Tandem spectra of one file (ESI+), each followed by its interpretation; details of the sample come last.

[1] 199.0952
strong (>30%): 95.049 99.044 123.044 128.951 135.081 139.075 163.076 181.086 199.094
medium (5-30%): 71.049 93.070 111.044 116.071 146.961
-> Precursor loses H2O to 181.086, C2H4O2 to 139.075. By mass alone: 93.070 C7H9+. No formula scored well. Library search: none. Eluted at 49 s.

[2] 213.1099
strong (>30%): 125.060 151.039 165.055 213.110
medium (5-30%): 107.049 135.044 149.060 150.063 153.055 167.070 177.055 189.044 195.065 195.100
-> Precursor loses H2O to 195.100. Tentative composition C9H18NaO4+. The call may need more than this one scan. Some main peaks are unassigned, so the spectrum may be mixed. Eluted at 52 s.

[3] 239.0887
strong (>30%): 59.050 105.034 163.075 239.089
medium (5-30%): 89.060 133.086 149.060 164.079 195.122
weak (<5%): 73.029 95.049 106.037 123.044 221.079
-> Tentative composition C10H16NaO5+. A better scan would help confirm this. Eluted at 53 s.

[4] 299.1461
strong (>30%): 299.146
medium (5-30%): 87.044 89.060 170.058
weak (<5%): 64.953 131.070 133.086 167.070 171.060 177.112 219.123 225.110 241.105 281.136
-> Precursor loses H2O to 281.136. Tentative composition C13H24NaO6+. A better scan would help confirm this. Eluted at 53 s.

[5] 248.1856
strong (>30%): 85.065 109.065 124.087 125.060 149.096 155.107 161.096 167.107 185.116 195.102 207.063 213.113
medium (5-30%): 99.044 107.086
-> Likely formula C12H22O4 ([M+NH4]+, ion C12H26NO4+). Eluted at 55 s.

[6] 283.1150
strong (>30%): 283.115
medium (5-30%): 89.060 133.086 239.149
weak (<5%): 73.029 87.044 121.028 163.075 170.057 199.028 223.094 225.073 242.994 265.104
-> Precursor loses H2O to 265.104, C2H4O2 to 223.094. Tentative composition C12H20NaO6+. Eluted at 55 s.

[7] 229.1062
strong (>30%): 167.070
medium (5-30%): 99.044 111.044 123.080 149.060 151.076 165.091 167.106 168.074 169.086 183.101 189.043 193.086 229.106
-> Precursor loses 2 H2O to 193.086, CH2O2 to 183.101, C2H4O2 to 169.086. Likely formula C11H16O5 ([M+H]+, ion C11H17O5+). A better scan would help confirm this. Eluted at 56 s.

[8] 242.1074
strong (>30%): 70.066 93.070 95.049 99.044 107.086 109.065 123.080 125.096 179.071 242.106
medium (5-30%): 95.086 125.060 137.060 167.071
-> By mass alone: 107.086 C8H11+, 95.086 C7H11+, 93.070 C7H9+, 70.066 C4H8N+. Commonly read as 70.066 (proline immonium), though other structures fit. No formula scored well. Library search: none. Eluted at 56 s.

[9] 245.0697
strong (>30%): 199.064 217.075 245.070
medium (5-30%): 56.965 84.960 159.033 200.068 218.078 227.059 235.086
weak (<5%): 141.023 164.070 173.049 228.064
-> Likely metal adduct ion. Eluted at 57 s.

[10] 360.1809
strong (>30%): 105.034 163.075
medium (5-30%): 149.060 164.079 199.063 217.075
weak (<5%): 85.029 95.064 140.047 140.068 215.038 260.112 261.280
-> Tentatively Di(propylene glycol) dibenzoate, CC(COCC(C)OC(=O)c1ccccc1)OC(=O)c1ccccc1 (C20H22O5, [M+NH4]+). Likely class: Benzene and substituted derivatives. Eluted at 58 s.
Chance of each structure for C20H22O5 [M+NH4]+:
- Di(propylene glycol) dibenzoate, CC(COCC(C)OC(=O)c1ccccc1)OC(=O)c1ccccc1: 0.61
- 2-(2-benzoyloxypropoxy)propyl benzoate, CC(COC(=O)c1ccccc1)OCC(C)OC(=O)c1ccccc1: 0.14
- 2-(1-benzoyloxypropan-2-yloxy)propyl benzoate, CC(COC(=O)c1ccccc1)OC(C)COC(=O)c1ccccc1: 0.06
- 3-(3-benzoyloxypropoxy)propyl benzoate, O=C(OCCCOCCCOC(=O)c1ccccc1)c1ccccc1: 0.04
- other: 0.15

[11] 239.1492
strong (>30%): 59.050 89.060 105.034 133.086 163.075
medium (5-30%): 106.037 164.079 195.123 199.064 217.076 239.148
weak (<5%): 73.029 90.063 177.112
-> Tentatively pentaethylene glycol, OCCOCCOCCOCCOCCO or a related isomer (C10H22O6, [M+H]+). Likely class: Organooxygen compounds. Eluted at 58 s.
Chance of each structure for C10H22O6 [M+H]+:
- pentaethylene glycol, OCCOCCOCCOCCOCCO: 0.27
- other: 0.73

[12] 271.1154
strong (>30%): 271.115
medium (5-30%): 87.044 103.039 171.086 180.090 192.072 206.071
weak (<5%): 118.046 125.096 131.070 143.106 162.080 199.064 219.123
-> Tentative composition C11H20NaO6+. Eluted at 60 s.

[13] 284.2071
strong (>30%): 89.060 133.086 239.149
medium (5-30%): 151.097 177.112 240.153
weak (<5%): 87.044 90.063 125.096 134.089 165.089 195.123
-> Precursor loses C2H7N to 239.149. Fragment formulas: 239.149 C10H23O6+, 133.086 C6H13O3+, 89.060 C4H9O2+. Tentatively 3,6,9,12,15-Pentaoxaheptadecan-1-ol, CCOCCOCCOCCOCCOCCO (C12H26O6, [M+NH4]+). Likely class: Organooxygen compounds. Eluted at 60 s.
Chance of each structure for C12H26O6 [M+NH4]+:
- 3,6,9,12,15-Pentaoxaheptadecan-1-ol, CCOCCOCCOCCOCCOCCO: 0.55
- other: 0.45

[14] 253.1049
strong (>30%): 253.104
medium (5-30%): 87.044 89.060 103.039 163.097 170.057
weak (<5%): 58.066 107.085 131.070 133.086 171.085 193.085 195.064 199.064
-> Precursor loses C2H4O2 to 193.085. Likely formula C11H18O5 ([M+Na]+, ion C11H18NaO5+). A better scan would help confirm this. Eluted at 61 s.

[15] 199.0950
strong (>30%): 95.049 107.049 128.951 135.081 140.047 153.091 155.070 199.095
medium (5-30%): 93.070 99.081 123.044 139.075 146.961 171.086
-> Likely formula C10H14O4 ([M+H]+, ion C10H15O4+). A better scan would help confirm this. Eluted at 64 s.

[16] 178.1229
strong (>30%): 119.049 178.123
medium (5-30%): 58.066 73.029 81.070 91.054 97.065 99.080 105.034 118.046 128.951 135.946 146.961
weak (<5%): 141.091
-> Precursor loses C3H9N to 119.049. Likely formula C11H16NO ([M]+, ion C11H16NO+). Eluted at 65 s.
Chance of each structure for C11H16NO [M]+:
- trimethyl(phenacyl)azanium, C[N+](C)(C)CC(=O)c1ccccc1: 0.50
- other: 0.50

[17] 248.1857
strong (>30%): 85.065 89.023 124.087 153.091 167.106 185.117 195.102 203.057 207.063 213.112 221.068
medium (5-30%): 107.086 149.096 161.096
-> Peaks explained: 167.106 C10H15O2+, 153.091 C9H13O2+. Likely formula C12H22O4 ([M+NH4]+, ion C12H26NO4+). Eluted at 65 s.

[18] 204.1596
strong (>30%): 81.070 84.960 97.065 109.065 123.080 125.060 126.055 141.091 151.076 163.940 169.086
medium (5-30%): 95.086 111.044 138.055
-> Tentative composition C10H22NO3+. Some main peaks are unassigned, so the spectrum may be mixed. Eluted at 69 s.

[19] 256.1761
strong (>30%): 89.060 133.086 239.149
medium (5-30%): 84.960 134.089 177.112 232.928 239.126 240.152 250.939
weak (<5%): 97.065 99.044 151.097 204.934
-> Precursor loses NH3 to 239.149. Assigned ions: 239.149 C10H23O6+, 177.112 C8H17O4+, 133.086 C6H13O3+, 99.044 C5H7O2+, 97.065 C6H9O+, 89.060 C4H9O2+. Tentatively pentaethylene glycol, OCCOCCOCCOCCOCCO (C10H22O6, [M+NH4]+). Likely class: Organooxygen compounds. Eluted at 71 s.
Chance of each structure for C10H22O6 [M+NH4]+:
- pentaethylene glycol, OCCOCCOCCOCCOCCO: 0.64
- other: 0.36

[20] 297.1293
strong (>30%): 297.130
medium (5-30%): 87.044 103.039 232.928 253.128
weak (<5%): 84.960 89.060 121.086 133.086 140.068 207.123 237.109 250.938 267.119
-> Precursor loses CH2O to 267.119, C2H4O2 to 237.109. By mass alone: 121.086 C5H13O3+, 103.039 C4H7O3+, 89.060 C4H9O2+, 87.044 C4H7O2+. Commonly read as 89.060 (polyethylene glycol unit), though other structures fit. Formula candidates: C10H21N2O8+ (59% of fragment height). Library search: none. Eluted at 72 s.

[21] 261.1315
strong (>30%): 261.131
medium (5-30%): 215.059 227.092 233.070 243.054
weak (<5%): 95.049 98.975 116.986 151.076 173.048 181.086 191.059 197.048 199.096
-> Ion formula C10H22NaO6+; adduct and structure open. This ion alone may not settle the call. Eluted at 72 s.

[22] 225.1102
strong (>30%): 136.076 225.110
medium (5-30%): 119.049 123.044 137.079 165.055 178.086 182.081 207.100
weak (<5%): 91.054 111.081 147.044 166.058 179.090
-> Ion formula C10H18NaO4+; adduct and structure open. A better scan would help confirm this. Some main peaks are unassigned, so the spectrum may be mixed. Eluted at 73 s.

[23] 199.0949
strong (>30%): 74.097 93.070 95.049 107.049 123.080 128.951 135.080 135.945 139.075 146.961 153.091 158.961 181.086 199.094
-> Precursor loses H2O to 181.086. By mass alone: 93.070 C7H9+. No formula scored well. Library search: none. Eluted at 75 s.

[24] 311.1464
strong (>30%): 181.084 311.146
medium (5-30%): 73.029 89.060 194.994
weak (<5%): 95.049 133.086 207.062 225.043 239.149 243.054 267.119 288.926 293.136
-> Tentative composition C14H24NaO6+. Eluted at 77 s.
Chance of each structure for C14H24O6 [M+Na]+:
- oscr#13, CC1OC(OCCCCCC=CC(=O)O)C(O)CC1O: 0.10
- ascr#13, CC(CCCC=CC(=O)O)OC1OC(C)C(O)CC1O: 0.06
- CC(C=CCC(=O)O)C(C)OC1OC(C)C(O)CC1O: 0.04
- CC1OC(OC(C)(C)CCC=CC(=O)O)C(O)CC1O: 0.04
- other: 0.76

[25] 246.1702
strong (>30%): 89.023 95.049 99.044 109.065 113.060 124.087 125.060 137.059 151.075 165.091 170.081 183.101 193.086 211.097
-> Tentative composition C12H24NO4+. Eluted at 78 s.

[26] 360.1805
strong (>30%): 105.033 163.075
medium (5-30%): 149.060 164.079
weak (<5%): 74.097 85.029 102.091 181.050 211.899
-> Fragments: 163.075 C10H11O2+, 149.060 C9H9O2+, 105.033 C7H5O+, 85.029 C4H5O2+. Tentatively Di(propylene glycol) dibenzoate, CC(COCC(C)OC(=O)c1ccccc1)OC(=O)c1ccccc1 (C20H22O5, [M+NH4]+). Likely class: Benzene and substituted derivatives. Eluted at 79 s.
Chance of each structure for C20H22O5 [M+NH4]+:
- Di(propylene glycol) dibenzoate, CC(COCC(C)OC(=O)c1ccccc1)OC(=O)c1ccccc1: 0.62
- 2-(2-benzoyloxypropoxy)propyl benzoate, CC(COC(=O)c1ccccc1)OCC(C)OC(=O)c1ccccc1: 0.14
- 2-(1-benzoyloxypropan-2-yloxy)propyl benzoate, CC(COC(=O)c1ccccc1)OC(C)COC(=O)c1ccccc1: 0.06
- 3-(3-benzoyloxypropoxy)propyl benzoate, O=C(OCCCOCCCOC(=O)c1ccccc1)c1ccccc1: 0.04
- other: 0.14

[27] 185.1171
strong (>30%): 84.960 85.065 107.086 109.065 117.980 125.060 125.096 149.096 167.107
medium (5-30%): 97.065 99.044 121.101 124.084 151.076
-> Precursor loses H2O to 167.107, 2 H2O to 149.096, C2H4O2 to 125.096, CH2O2 + H2O to 121.101. Main product ions: 167.107 C10H15O2+, 109.065 C7H9O+, 107.086 C8H11+, 85.065 C5H9O+. Likely formula C10H16O3 ([M+H]+, ion C10H17O3+). Eluted at 81 s.

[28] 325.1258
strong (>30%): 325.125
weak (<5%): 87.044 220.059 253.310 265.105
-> Precursor loses C2H4O2 to 265.105. Tentative composition C14H22NaO7+. Eluted at 83 s.
Chance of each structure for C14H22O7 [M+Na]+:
- CCC(CC(O)C(O)C(O)C1CC=CC(=O)O1)OC(C)=O: 0.15
- CC(=O)OC1C2OC(C)(C)OC2COC2OC(C)(C)OC21: 0.03
- COC(=O)C12CCCCC1(O)C1OC(C)(C)OC1C(O)O2: 0.03
- other: 0.79

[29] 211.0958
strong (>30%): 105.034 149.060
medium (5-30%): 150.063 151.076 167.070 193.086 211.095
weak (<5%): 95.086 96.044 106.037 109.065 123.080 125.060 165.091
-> Tentatively 2-(2-Hydroxyethoxy)ethyl benzoate, O=C(OCCOCCO)c1ccccc1 or a related isomer (C11H14O4, [M+H]+). Likely class: Benzene and substituted derivatives. Eluted at 89 s.
Chance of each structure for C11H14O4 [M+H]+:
- 2-(2-Hydroxyethoxy)ethyl benzoate, O=C(OCCOCCO)c1ccccc1: 0.42
- other: 0.58

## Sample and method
Organism: Homo sapiens
Mass spectrometer: Q Exactive
Study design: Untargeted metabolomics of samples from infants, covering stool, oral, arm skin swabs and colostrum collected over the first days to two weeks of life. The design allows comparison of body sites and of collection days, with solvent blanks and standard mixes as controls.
Material: oral cavity swab
Time: day 2
Extract: ethanol-water (9:1)
Method: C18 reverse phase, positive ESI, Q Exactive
Tags: SEED, untargeted metabolomics, fecal
